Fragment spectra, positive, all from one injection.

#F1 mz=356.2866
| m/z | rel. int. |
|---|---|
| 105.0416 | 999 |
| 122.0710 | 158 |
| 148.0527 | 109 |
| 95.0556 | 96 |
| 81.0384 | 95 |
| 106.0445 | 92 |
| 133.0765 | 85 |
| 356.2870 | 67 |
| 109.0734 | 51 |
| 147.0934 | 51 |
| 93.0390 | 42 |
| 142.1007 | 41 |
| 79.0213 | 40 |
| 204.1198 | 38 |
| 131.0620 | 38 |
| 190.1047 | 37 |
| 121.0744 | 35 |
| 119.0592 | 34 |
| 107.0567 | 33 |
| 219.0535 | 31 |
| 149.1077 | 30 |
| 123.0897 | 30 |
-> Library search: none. No formula scored well. Fragments with one fitting formula: 133.0765 C8H9N2+, 122.0710 C6H8N3+. Elutes at 3.0 min.

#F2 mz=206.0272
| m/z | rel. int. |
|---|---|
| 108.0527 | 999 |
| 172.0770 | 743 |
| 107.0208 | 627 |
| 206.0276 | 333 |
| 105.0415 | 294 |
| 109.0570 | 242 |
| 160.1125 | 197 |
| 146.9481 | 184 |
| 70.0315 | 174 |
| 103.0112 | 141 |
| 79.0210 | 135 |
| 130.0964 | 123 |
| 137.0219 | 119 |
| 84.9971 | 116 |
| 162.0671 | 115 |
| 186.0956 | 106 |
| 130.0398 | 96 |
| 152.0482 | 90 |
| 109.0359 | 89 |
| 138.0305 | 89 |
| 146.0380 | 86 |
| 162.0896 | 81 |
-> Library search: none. No formula scored well. Fragments with one fitting formula: 130.0398 C7H4N3+. Elutes at 0.2 min.

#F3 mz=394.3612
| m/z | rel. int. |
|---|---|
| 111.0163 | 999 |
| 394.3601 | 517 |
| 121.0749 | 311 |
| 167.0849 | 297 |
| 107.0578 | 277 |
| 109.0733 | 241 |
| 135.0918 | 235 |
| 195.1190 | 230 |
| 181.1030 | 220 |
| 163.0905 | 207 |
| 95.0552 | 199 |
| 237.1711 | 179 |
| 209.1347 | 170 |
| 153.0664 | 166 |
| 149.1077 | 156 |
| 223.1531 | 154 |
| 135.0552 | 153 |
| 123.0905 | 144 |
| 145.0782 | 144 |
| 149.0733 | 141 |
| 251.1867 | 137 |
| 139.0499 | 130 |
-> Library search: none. No formula scored well. Fragments with one fitting formula: 153.0664 C7H9N2O2+, 149.1077 C9H13N2+, 139.0499 C6H7N2O2+, 135.0918 C8H11N2+. Elutes at 5.6 min.

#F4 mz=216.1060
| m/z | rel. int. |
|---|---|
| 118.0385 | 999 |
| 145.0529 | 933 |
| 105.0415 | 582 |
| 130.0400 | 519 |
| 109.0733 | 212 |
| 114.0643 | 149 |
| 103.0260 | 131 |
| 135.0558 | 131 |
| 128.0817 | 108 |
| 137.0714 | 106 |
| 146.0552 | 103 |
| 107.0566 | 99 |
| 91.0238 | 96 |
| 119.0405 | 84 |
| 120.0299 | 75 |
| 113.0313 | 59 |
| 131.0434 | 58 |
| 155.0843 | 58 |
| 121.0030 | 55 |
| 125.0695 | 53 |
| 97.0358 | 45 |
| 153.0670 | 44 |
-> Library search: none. No formula scored well. Elutes at 0.3 min.

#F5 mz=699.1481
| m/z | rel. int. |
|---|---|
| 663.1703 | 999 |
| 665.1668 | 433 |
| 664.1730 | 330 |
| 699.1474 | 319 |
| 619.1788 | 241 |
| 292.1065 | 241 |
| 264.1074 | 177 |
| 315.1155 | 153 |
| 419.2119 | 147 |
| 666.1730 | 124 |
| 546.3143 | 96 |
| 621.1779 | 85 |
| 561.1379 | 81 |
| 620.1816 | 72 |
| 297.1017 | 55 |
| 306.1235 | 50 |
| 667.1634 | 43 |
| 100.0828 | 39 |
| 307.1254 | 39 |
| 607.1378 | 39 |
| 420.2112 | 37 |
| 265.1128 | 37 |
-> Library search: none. No formula scored well. Mass differences fit HCl to 663.1703, HPO3 to 619.1788. Elutes at 1.2 min.

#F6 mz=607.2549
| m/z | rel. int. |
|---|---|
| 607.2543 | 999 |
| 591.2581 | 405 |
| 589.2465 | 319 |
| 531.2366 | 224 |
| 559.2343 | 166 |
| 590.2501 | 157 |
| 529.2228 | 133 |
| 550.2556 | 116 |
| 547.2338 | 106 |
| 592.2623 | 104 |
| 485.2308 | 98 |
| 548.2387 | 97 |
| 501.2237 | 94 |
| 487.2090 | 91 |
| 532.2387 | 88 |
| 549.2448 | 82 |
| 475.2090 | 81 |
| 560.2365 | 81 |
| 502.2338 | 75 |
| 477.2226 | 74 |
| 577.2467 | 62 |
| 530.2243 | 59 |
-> Ion C35H35N4O6+, likely [M+H]+ of C35H34N4O6; structure open. Elutes at 4.6 min.

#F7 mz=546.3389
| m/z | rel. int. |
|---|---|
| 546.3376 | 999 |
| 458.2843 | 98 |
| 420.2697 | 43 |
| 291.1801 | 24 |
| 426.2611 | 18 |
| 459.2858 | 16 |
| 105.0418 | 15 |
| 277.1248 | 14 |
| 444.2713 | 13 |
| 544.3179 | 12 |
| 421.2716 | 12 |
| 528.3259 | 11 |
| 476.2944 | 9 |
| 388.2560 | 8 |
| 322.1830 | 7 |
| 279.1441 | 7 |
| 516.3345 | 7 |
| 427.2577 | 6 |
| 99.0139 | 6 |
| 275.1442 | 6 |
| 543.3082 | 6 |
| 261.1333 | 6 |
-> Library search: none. No formula scored well. Mass differences fit H2O to 528.3259. Elutes at 1.9 min.

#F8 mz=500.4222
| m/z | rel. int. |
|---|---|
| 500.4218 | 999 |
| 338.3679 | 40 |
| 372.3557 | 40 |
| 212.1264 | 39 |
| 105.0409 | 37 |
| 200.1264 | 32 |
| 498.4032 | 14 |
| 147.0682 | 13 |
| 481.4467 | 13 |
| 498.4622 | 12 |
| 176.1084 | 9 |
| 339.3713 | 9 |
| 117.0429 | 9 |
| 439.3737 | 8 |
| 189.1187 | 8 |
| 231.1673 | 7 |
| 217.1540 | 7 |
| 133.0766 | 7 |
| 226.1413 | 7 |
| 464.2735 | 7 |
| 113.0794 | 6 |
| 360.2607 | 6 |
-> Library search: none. No formula scored well. Mass differences fit C6H10O5 to 338.3679. Fragments with one fitting formula: 133.0766 C8H9N2+. Elutes at 5.8 min.

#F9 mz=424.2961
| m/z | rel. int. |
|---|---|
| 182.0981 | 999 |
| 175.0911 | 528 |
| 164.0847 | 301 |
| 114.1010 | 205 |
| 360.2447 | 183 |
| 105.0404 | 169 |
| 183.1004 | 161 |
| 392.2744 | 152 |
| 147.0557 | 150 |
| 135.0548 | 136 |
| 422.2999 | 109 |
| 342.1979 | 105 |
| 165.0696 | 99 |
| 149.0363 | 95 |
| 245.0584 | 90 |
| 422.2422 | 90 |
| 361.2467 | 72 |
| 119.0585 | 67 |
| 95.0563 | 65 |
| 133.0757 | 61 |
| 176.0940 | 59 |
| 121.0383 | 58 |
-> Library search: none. No formula scored well. Fragments with one fitting formula: 133.0757 C8H9N2+. Elutes at 0.9 min.

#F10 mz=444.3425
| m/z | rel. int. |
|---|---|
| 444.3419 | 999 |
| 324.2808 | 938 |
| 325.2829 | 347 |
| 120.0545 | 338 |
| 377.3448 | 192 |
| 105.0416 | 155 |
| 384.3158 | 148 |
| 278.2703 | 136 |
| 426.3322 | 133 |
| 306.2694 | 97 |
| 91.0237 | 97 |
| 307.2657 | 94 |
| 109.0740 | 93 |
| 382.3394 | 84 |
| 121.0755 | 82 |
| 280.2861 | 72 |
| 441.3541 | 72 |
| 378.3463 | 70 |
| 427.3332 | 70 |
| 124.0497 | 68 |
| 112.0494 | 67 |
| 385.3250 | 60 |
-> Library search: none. No formula scored well. Mass differences fit H2O to 426.3322. Fragments with one fitting formula: 121.0755 C7H9N2+. Elutes at 5.5 min.

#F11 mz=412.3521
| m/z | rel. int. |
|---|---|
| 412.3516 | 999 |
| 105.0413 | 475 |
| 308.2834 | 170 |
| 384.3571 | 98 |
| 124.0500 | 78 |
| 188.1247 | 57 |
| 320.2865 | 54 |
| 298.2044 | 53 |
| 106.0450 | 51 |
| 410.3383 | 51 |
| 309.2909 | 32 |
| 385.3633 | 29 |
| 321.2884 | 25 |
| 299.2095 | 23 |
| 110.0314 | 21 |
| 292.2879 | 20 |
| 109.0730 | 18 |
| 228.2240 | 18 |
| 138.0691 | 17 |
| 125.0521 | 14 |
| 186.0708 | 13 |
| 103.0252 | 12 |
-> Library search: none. No formula scored well. Mass differences fit CO to 384.3571. Fragments with one fitting formula: 124.0500 C5H6N3O+. Elutes at 6.0 min.

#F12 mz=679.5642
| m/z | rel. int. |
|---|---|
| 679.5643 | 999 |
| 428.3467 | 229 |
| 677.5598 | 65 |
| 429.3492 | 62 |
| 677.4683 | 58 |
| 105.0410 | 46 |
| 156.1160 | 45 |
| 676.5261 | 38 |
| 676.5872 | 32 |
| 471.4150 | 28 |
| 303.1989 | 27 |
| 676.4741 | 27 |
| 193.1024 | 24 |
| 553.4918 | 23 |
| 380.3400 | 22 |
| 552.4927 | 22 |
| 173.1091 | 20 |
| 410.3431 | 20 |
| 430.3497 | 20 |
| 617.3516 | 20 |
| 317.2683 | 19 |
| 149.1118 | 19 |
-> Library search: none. No formula scored well. Elutes at 6.8 min.

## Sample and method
Source: Moorena bouillonii
Mass spectrometer: impact HD
Study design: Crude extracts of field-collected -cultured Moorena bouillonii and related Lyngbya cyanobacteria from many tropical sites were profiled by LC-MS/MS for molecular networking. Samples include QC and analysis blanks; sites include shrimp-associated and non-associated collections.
Sample: setting: Guam; extract: dichloromethane-methanol (2:1); material: cyanobacterial biomass; shrimp association: shrimp; latitude and longitude as deposited: 13.32 N, 144.65 E
Data set: Moorena bouillonii extracts
Tags: Cyanobacterium, Moorena bouillonii
Accession: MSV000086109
